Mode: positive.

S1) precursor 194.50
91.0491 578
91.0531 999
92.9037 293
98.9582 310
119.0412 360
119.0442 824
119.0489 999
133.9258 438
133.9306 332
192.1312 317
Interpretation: Likely inorganic or metal-containing ion. This scan alone may not settle the call. It comes off at 794 s.

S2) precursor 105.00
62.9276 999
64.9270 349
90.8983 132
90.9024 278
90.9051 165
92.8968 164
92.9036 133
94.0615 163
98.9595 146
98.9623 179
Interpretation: Likely inorganic or metal-containing ion. It comes off at 795 s.

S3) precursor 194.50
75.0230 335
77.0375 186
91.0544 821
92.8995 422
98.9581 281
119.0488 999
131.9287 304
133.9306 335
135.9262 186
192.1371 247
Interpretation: Likely inorganic or metal-containing ion. This scan alone may not settle the call. It comes off at 795 s.

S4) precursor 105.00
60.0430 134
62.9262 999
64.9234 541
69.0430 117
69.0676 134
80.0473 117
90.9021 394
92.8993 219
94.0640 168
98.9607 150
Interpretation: Likely inorganic or metal-containing ion. It comes off at 796 s.

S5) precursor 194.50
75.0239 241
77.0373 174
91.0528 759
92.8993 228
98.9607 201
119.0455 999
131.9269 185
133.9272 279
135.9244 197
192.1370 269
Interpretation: Likely inorganic or metal-containing ion. This scan alone may not settle the call. It comes off at 796 s.

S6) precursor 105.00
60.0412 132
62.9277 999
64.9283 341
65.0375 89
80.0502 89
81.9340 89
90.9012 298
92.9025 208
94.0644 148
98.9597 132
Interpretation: Likely inorganic or metal-containing ion. It comes off at 797 s.

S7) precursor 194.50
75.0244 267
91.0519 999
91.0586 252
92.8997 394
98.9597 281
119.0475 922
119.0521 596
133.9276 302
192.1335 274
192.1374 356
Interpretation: Likely inorganic or metal-containing ion. This scan alone may not settle the call. It comes off at 797 s.

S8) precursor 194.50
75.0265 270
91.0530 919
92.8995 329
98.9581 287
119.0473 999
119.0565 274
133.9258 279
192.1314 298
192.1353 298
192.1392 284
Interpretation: Likely inorganic or metal-containing ion. This scan alone may not settle the call. It comes off at 798 s.

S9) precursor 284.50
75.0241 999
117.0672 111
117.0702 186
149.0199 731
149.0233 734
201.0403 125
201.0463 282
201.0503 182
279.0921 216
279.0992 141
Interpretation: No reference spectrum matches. Formula: undetermined. It comes off at 798 s.

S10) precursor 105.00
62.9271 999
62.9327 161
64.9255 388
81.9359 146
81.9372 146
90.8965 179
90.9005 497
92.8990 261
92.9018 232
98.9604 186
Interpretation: Likely inorganic or metal-containing ion. It comes off at 799 s.

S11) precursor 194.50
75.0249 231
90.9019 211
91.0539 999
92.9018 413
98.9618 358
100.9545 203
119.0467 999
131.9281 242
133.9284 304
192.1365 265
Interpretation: Likely inorganic or metal-containing ion. This scan alone may not settle the call. It comes off at 799 s.

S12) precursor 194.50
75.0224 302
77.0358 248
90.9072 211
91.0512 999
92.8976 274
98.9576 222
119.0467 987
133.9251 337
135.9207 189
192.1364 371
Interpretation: Likely inorganic or metal-containing ion. This scan alone may not settle the call. It comes off at 800 s.

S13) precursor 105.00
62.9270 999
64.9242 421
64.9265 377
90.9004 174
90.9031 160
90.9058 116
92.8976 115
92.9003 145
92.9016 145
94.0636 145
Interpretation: Likely inorganic or metal-containing ion. It comes off at 800 s.

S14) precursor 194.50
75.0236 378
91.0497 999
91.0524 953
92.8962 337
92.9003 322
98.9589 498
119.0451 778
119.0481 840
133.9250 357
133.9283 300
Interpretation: Likely inorganic or metal-containing ion. This scan alone may not settle the call. It comes off at 800 s.

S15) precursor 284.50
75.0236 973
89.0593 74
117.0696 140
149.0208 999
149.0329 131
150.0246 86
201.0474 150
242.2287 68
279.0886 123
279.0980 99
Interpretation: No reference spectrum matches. Formula: undetermined. It comes off at 801 s.

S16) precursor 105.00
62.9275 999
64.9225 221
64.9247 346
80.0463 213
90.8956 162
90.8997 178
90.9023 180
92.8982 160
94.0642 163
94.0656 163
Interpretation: Likely inorganic or metal-containing ion. It comes off at 801 s.

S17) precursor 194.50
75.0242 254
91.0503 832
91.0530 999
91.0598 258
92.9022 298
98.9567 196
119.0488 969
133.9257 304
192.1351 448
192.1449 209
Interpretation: Likely inorganic or metal-containing ion. This scan alone may not settle the call. It comes off at 801 s.

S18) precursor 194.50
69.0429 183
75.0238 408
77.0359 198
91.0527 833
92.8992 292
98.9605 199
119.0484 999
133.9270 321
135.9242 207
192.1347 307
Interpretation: Likely inorganic or metal-containing ion. This scan alone may not settle the call. It comes off at 802 s.

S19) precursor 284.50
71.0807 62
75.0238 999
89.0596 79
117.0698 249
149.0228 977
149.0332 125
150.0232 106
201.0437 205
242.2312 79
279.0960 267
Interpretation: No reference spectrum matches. Formula: undetermined. It comes off at 802 s.

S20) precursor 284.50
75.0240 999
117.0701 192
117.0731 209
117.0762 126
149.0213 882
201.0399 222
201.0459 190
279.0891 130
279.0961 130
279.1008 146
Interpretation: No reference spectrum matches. Formula: undetermined. It comes off at 803 s.

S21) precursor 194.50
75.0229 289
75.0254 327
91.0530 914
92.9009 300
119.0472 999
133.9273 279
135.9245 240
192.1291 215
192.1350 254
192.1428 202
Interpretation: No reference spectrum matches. Formula: undetermined. It comes off at 804 s.

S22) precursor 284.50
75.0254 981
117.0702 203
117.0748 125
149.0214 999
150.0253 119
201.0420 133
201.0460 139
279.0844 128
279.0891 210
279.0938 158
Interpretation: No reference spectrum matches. Formula: undetermined. It comes off at 804 s.

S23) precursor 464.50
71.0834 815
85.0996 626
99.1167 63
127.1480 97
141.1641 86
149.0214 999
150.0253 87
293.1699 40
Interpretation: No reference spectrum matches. Formula: undetermined. By mass alone: 141.1641 C10H21+, 127.1480 C9H19+, 99.1167 C7H15+. It comes off at 804 s.

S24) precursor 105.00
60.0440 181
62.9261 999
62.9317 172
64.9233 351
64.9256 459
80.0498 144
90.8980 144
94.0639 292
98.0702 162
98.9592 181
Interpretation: Likely inorganic or metal-containing ion. It comes off at 805 s.

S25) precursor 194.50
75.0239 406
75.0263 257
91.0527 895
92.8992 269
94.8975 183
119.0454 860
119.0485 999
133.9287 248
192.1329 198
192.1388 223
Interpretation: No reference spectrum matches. Formula: undetermined. It comes off at 805 s.

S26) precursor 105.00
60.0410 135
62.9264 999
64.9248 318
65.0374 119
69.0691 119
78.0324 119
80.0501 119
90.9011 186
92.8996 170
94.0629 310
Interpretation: Likely inorganic or metal-containing ion. It comes off at 806 s.

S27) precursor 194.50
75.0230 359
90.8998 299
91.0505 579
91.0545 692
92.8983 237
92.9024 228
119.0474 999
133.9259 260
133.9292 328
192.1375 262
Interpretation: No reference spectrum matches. Formula: undetermined. It comes off at 806 s.

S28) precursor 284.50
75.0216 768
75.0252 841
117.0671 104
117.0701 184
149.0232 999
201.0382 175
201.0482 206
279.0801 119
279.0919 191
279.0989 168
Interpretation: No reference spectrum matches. Formula: undetermined. It comes off at 807 s.

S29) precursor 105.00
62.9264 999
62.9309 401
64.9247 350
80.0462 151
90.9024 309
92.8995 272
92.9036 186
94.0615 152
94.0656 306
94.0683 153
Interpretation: Likely inorganic or metal-containing ion. It comes off at 807 s.

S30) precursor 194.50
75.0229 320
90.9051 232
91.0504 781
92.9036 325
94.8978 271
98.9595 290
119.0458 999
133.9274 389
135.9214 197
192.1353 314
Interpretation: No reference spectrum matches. Formula: undetermined. It comes off at 807 s.

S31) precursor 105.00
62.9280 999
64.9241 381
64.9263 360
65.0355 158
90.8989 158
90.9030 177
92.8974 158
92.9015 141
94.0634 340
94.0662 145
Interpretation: Likely inorganic or metal-containing ion. It comes off at 808 s.

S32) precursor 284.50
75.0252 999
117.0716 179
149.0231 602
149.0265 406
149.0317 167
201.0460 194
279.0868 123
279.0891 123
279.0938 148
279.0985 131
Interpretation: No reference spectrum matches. Formula: undetermined. It comes off at 809 s.

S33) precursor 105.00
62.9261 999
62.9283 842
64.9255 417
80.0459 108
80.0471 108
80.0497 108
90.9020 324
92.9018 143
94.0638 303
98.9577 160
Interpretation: Likely inorganic or metal-containing ion. It comes off at 810 s.

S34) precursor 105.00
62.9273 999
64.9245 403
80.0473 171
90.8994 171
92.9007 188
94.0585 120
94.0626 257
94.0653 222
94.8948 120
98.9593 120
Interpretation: Likely inorganic or metal-containing ion. It comes off at 811 s.

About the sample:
Species named by the depositors: Water
This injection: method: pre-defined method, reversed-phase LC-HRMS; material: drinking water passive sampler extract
